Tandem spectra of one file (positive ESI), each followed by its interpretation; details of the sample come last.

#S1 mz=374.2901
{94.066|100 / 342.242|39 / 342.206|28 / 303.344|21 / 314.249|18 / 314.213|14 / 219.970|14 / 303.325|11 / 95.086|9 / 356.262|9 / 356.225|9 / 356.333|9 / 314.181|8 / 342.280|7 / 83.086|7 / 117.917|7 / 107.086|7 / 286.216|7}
Best ion formula, uncertain: C20H40NO5+. RT = 768 s.
Fragment ions: m/z 83.086 C6H11+; m/z 94.066 C6H8N+; m/z 95.086 C7H11+; m/z 107.086 C8H11+; m/z 286.216 C19H28NO+ loss of CH12O4

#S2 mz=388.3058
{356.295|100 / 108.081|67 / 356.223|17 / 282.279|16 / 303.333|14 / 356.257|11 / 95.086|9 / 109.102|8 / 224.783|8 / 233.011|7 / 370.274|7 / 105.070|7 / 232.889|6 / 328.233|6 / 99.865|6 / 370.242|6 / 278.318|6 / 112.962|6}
Low-mass fragments fit 109.102 C8H13+, 108.081 C7H10N+, 105.070 C8H9+, 95.086 C7H11+. RT = 771 s

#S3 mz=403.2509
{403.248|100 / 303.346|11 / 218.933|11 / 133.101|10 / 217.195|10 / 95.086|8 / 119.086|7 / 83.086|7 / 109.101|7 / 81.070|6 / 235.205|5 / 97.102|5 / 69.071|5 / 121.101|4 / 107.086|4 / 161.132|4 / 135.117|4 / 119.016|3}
Low-mass fragments fit 161.132 C12H17+, 135.117 C10H15+, 133.101 C10H13+, 121.101 C9H13+, 119.086 C9H11+, 109.101 C8H13+, 107.086 C8H11+, 97.102 C7H13+, 95.086 C7H11+, 83.086 C6H11+, 81.070 C6H9+, 69.071 C5H9+. RT = 770 s

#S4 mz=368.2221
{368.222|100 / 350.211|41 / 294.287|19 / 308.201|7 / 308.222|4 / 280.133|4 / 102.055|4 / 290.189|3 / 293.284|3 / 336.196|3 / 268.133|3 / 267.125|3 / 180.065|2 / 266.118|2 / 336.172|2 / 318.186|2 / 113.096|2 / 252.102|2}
Best ion formula, uncertain: C23H30NO3+. RT = 757 s.
Fragment ions: m/z 102.055 C4H8NO2+; m/z 113.096 C7H13O+; m/z 180.065 C9H10NO3+; m/z 252.102 C16H14NO2+; m/z 266.118 C17H16NO2+; m/z 268.133 C17H18NO2+; m/z 280.133 C18H18NO2+ loss of C5H12O; m/z 308.201 C21H26NO+ loss of C2H4O2; m/z 318.186 C22H24NO+ loss of CH6O2; m/z 336.196 C22H26NO2+ loss of CH4O; m/z 350.211 C23H28NO2+ loss of H2O; m/z 368.222 precursor

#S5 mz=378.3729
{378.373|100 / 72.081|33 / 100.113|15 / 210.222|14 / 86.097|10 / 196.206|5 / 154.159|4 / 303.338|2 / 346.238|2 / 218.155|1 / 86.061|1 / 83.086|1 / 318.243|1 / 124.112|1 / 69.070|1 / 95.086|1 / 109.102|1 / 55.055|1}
C25H48NO+; most likely C25H47NO as [M+H]+. No structure assigned. RT = 767 s.
Fragment ions: m/z 72.081 C4H10N+; m/z 86.061 C4H8NO+; m/z 86.097 C5H12N+; m/z 100.113 C6H14N+; m/z 154.159 C10H20N+; m/z 196.206 C13H26N+; m/z 210.222 C14H28N+; m/z 378.373 precursor

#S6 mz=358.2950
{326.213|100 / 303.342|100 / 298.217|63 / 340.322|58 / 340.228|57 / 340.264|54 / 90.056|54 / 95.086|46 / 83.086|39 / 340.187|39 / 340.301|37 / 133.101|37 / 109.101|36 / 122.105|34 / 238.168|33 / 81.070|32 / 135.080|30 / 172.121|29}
The ion is C20H40NO4+. This scan alone may not settle the call. RT = 773 s

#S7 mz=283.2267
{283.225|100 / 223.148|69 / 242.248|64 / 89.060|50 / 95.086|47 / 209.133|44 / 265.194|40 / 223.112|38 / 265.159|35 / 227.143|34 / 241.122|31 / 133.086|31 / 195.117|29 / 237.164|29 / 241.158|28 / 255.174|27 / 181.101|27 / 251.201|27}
The ion is C17H31O3+. This ion alone may not settle the call. RT = 769 s

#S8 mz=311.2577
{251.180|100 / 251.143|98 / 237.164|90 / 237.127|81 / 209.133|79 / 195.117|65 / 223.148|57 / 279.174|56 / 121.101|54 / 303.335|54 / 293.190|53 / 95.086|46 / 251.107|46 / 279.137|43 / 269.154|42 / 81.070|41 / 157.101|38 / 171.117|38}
Best ion formula, uncertain: C19H35O3+. RT = 758 s

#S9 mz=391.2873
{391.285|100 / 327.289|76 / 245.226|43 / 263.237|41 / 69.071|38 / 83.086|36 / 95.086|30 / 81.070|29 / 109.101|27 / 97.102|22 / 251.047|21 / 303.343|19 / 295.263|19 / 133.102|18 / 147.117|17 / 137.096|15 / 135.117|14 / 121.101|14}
Formula candidates: C21H43O4S+ (score 0.35, explains 91%). Low-mass fragments fit 147.117 C11H15+, 137.096 C9H13O+, 135.117 C10H15+, 133.102 C10H13+, 121.101 C9H13+, 109.101 C8H13+, 97.102 C7H13+, 95.086 C7H11+, 83.086 C6H11+, 81.070 C6H9+, 69.071 C5H9+. RT = 764 s

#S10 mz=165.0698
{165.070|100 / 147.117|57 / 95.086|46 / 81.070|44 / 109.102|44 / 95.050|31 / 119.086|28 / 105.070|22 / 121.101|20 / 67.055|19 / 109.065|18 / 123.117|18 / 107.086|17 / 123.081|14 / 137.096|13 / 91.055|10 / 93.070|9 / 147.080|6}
Low-mass fragments fit 91.055 C7H7+. Often a marker: 91.055 (benzyl or tropylium); isomers are possible. RT = 776 s

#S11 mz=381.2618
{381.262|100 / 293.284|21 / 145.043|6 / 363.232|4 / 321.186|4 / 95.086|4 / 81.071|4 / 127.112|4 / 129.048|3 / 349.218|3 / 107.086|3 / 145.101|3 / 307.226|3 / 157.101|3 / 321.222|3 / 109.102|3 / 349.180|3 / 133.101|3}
Low-mass fragments fit 157.101 C12H13+, 145.101 C11H13+, 133.101 C10H13+, 127.112 C8H15O+, 109.102 C8H13+, 107.086 C8H11+, 95.086 C7H11+, 81.071 C6H9+. RT = 775 s

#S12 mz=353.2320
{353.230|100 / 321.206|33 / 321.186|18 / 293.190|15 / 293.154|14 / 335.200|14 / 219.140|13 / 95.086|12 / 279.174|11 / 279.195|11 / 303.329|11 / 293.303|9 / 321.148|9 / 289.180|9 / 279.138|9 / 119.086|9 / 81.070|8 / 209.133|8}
Mass differences fit CH4O to 321.206. Low-mass fragments fit 119.086 C9H11+, 95.086 C7H11+, 81.070 C6H9+. RT = 757 s

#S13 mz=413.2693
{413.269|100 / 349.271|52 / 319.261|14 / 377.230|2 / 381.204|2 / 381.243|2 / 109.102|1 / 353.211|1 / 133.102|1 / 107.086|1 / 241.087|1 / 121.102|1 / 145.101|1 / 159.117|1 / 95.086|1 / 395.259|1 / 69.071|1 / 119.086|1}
Best ion formula, uncertain: C26H37O4+. This spectrum alone may not be enough to confirm it. RT = 764 s

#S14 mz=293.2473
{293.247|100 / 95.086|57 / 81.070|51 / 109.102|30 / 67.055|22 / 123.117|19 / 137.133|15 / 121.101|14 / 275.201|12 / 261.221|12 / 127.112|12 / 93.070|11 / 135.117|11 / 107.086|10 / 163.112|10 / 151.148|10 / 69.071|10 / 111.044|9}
A weak lead: FA 18:3 methyl ester, C19H32O2, [M+H]+. RT = 772 s.
Fragment ions: m/z 67.055 C5H7+; m/z 69.071 C5H9+; m/z 81.070 C6H9+; m/z 93.070 C7H9+; m/z 95.086 C7H11+; m/z 107.086 C8H11+; m/z 109.102 C8H13+; m/z 111.044 C6H7O2+; m/z 121.101 C9H13+; m/z 123.117 C9H15+; m/z 127.112 C8H15O+; m/z 135.117 C10H15+; m/z 137.133 C10H17+; m/z 151.148 C11H19+; m/z 163.112 C11H15O+; m/z 261.221 C18H29O+ loss of CH4O; m/z 293.247 precursor

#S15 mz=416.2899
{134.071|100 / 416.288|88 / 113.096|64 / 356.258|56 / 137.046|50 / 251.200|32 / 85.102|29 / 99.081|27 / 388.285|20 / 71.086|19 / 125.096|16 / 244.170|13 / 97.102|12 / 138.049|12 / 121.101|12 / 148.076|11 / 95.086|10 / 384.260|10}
Formula candidates: C24H38N3O3+ (score 0.09, explains 85%). Low-mass fragments fit 137.046 C5H5N4O+, 134.071 C7H8N3+, 125.096 C8H13O+, 121.101 C9H13+, 113.096 C7H13O+, 99.081 C6H11O+, 97.102 C7H13+, 95.086 C7H11+, 85.102 C6H13+, 71.086 C5H11+. RT = 758 s

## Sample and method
Listed for the study as a whole: Synechococcus, environmental samples
Mass spectrometer: Orbitrap QExactive HF
Preparation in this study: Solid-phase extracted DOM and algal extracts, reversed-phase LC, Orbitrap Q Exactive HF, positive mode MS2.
Study design: Interlaboratory comparison of LC-MS/MS analysis of marine dissolved organic matter and algal extracts. Samples include algal extract, a marine DOM mixture, and their mixtures at different ratios, with blanks and QC.
Material: mixture of algal extract and marine DOM
Data set: DOM Interlab-LCMS 2021 - lab15
